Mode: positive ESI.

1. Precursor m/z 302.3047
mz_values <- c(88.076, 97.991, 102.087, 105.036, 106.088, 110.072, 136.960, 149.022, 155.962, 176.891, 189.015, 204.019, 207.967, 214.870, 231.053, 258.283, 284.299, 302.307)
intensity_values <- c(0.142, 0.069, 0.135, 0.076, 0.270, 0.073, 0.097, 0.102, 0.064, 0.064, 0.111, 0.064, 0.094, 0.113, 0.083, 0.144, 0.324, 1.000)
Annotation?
Best ion formula, uncertain: C18H40NO2+. Much of the strong signal is not assigned to this ion. Elutes at 304 s.

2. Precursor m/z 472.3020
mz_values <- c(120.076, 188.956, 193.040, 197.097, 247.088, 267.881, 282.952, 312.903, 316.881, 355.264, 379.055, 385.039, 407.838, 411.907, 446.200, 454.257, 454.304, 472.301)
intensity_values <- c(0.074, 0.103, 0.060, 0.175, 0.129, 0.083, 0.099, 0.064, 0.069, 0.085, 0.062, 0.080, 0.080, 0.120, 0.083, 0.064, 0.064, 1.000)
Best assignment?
Best ion formula, uncertain: C26H43NNaO5+. This scan alone may not settle the call. Elutes at 304 s.

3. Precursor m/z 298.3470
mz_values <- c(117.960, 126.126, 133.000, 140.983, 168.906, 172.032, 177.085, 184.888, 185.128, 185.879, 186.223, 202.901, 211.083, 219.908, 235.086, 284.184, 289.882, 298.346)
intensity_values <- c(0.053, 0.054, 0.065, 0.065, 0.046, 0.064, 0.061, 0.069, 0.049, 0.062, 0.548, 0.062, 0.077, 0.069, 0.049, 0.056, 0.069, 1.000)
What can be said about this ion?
Composition C20H44N+; not identified further. Elutes at 348 s.

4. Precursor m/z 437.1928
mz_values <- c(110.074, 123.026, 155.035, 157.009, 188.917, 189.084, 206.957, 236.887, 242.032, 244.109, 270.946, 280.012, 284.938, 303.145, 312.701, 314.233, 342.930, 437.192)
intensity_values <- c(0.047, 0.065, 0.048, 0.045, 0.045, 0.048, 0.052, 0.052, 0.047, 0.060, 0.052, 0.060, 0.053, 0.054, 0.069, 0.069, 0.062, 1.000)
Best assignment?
Best ion formula, uncertain: C24H30NaO6+. This scan alone may not settle the call. Elutes at 328 s.

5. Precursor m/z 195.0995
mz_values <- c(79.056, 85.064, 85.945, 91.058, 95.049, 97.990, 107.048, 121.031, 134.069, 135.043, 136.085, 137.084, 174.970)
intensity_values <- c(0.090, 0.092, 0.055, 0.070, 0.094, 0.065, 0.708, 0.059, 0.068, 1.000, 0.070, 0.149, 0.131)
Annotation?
Best ion formula, uncertain: C9H16NaO3+. This scan alone may not settle the call. Elutes at 331 s.

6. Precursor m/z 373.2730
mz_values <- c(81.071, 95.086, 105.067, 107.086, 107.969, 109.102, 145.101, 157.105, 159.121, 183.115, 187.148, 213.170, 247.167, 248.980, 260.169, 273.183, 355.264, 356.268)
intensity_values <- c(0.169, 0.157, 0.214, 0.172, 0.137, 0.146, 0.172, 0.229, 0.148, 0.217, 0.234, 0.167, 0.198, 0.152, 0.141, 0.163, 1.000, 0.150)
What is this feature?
Composition C24H37O3+; not identified further. Elutes at 337 s.

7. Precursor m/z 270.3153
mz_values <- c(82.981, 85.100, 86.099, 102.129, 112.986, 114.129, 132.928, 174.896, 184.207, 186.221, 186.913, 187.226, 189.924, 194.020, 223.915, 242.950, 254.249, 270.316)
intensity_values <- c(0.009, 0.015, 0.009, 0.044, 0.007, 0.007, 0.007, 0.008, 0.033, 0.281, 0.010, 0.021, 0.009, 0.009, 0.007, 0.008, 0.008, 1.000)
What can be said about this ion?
Composition C18H40N+; not identified further. This scan alone may not settle the call. (p = 0.97). Elutes at 322 s.
Annotated peaks: 270.316: precursor; 186.221: C12H28N+ loss of C6H12

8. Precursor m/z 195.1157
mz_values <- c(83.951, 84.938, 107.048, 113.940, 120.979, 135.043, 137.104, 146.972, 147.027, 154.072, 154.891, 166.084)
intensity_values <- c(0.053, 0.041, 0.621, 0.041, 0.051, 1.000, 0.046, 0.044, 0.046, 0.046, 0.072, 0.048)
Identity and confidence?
Best ion formula, uncertain: C15H15+. May be an in-source fragment. Much of the strong signal is not assigned to this ion. Elutes at 344 s.

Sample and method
Source: Enterococcus faecium
Instrument: maXis
Study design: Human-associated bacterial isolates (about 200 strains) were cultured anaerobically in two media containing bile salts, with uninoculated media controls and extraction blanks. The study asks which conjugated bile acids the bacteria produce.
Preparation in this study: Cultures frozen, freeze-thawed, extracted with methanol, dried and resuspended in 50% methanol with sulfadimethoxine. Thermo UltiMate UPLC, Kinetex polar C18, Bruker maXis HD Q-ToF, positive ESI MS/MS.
Strain: Enterococcus faecium 513
Extract: methanol
Method: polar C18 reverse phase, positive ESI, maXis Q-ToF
Material: bacterial culture
Time: 72 h anaerobic incubation
Medium: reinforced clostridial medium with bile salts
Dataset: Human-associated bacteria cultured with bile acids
